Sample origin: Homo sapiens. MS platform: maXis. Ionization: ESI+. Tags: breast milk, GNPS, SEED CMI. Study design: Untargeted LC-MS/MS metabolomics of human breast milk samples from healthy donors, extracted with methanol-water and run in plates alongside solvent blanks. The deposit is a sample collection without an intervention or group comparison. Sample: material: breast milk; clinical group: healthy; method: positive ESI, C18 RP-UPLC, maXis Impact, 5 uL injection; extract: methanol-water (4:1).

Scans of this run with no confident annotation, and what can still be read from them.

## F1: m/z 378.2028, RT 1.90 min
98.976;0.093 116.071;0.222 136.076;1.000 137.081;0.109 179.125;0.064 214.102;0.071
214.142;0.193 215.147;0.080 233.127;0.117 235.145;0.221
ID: Main product ions: 235.145 C13H19N2O2+, 136.076 C8H10NO+, 116.071 C5H10NO2+. Best ion formula, uncertain: C19H28N3O5+. Estimated probability 0.55.
Ranked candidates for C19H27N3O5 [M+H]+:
  25% Val-Tyr-Pro, CC(C)C(N)C(=O)NC(Cc1ccc(O)cc1)C(=O)N1CCCC1C(=O)O
  13% Tyr-Val-Pro, CC(C)C(NC(=O)C(N)Cc1ccc(O)cc1)C(=O)N1CCCC1C(=O)O
  62% not listed

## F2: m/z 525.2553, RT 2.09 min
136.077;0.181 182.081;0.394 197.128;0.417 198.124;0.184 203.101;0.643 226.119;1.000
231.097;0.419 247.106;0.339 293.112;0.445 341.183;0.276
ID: C24H37N4O9+; most likely C24H36N4O9 as [M+H]+. No structure assigned. Estimated probability 0.84.

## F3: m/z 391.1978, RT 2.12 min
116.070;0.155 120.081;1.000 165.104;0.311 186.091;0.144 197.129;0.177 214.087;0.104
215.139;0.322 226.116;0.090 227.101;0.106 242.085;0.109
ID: Peaks explained: 215.139 C10H19N2O3+, 197.129 C10H17N2O2+, 120.081 C8H10N+, 116.070 C5H10NO2+. Tentatively Phe-Gln-Pro, NC(=O)CCC(NC(=O)C(N)Cc1ccccc1)C(=O)N1CCCC1C(=O)O or a related isomer (C19H26N4O5, [M+H]+). Likely class: Carboxylic acids and derivatives. Estimated probability 0.67.
Ranked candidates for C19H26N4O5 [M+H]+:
  67% Phe-Gln-Pro, NC(=O)CCC(NC(=O)C(N)Cc1ccccc1)C(=O)N1CCCC1C(=O)O
  33% not listed

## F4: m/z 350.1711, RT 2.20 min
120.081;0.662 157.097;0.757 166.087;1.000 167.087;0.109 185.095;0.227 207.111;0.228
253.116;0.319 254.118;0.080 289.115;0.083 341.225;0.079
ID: Assigned ions: 166.087 C9H12NO2+, 157.097 C7H13N2O2+, 120.081 C8H10N+. Tentatively Pro-Ser-Phe, O=C(O)C(Cc1ccccc1)NC(=O)C(CO)NC(=O)C1CCCN1 or a related isomer (C17H23N3O5, [M+H]+). Estimated probability 0.65.
Ranked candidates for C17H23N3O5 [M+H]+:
  65% Pro-Ser-Phe, O=C(O)C(Cc1ccccc1)NC(=O)C(CO)NC(=O)C1CCCN1
  35% not listed

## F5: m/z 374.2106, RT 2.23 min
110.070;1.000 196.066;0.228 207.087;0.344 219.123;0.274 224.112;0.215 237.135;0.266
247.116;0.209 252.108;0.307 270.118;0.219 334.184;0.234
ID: Unassigned.

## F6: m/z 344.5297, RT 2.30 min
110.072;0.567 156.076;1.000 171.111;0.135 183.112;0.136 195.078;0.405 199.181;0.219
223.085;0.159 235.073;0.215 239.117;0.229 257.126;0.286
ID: No confident match or formula.

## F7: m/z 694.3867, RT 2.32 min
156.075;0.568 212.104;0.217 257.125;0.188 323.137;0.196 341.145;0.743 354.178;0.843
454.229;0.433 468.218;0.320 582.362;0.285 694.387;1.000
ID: No annotation.

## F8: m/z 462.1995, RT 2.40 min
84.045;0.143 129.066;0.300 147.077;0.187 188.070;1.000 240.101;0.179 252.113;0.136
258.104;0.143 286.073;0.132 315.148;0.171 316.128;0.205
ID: Fragments with one fitting formula: 84.045 C4H6NO+.

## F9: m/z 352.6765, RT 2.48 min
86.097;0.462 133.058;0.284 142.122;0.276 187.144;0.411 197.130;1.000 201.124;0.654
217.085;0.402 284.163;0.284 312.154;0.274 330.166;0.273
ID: Fragments with one fitting formula: 86.097 C5H12N+. Commonly read as 86.097 (leucine or isoleucine immonium), though other structures fit.

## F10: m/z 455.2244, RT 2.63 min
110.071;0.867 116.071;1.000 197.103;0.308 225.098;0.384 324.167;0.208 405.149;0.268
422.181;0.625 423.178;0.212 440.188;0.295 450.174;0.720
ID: Fragments with one fitting formula: 116.071 C5H10NO2+, 110.071 C5H8N3+. Commonly read as 110.071 (histidine immonium), though other structures fit.

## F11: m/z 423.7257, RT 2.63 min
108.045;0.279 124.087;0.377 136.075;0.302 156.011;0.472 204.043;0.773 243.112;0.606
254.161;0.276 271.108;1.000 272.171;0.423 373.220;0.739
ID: Fragments with one fitting formula: 124.087 C6H10N3+, 108.045 C6H6NO+.

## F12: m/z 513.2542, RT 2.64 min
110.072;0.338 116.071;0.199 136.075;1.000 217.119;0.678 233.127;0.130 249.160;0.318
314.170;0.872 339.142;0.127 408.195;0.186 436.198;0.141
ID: Fragments with one fitting formula: 116.071 C5H10NO2+.

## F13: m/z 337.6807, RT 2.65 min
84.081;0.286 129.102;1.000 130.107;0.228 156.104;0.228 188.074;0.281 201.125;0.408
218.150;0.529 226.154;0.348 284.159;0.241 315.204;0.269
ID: Fragments with one fitting formula: 129.102 C6H13N2O+, 84.081 C5H10N+. Commonly read as 84.081 (lysine or pipecolate immonium), though other structures fit.

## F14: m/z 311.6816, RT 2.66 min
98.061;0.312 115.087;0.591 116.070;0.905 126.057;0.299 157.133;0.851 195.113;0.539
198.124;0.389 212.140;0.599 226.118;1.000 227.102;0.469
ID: Unassigned.

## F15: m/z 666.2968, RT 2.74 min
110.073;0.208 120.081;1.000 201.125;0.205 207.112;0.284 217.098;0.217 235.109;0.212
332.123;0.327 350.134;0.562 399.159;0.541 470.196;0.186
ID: Fragments with one fitting formula: 120.081 C8H10N+. Commonly read as 120.081 (phenylalanine immonium), though other structures fit.
